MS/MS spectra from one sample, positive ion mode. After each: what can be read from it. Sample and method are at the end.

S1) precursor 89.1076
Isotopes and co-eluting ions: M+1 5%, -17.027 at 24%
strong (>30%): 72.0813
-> Likely formula C4H12N2 ([M+H]+, ion C4H13N2+). Class: Organonitrogen compounds. Estimated probability 0.78. Retention time: 20.1 min. CE 35.
Peaks:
- 72.0813 = C4H10N+ (NH3 lost)
Chance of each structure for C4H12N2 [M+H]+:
- Putrescine, NCCCCN 0.14
- other 0.86

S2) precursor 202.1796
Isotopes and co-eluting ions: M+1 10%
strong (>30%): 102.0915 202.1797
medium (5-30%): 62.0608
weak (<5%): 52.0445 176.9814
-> [M+H]+ of C11H23NO2, probably 4-Hydroxy-1-(2-hydroxyethyl)-2,2,6,6-tetramethylpiperidine, CC1(C)CC(O)CC(C)(C)N1CCO. Estimated probability 0.77. Retention time: 20.1 min. CE 35.
Peaks:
- 202.1797 = precursor
- 102.0915 = C5H12NO+
- 62.0608 = C2H8NO+
Chance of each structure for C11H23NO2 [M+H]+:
- 4-Hydroxy-1-(2-hydroxyethyl)-2,2,6,6-tetramethylpiperidine, CC1(C)CC(O)CC(C)(C)N1CCO 0.77
- 1-(methoxymethyl)-2,2,6,6-tetramethylpiperidin-4-ol, COCN1C(C)(C)CC(O)CC1(C)C 0.03
- other 0.20

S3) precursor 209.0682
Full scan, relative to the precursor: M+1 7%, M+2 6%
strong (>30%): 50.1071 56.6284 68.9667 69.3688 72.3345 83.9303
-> Tentative composition C8H14KN2O2+. Another ion of the same compound would help confirm this. Some main peaks are unassigned, so the spectrum may be mixed. Retention time: 20.1 min. CE 35.

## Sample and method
Species: Mus musculus
MS platform: Thermo Q Exactive Orbitrap
Preparation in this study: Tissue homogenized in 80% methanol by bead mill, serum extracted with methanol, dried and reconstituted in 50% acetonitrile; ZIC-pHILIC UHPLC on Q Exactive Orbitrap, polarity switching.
Genotype: wild type dam
Material: fetal brain
Health: normal pregnancy (euglycemic)
Time: embryonic day 15
Treatment: 13C-glucose infusion of dam for 3 hours
Study: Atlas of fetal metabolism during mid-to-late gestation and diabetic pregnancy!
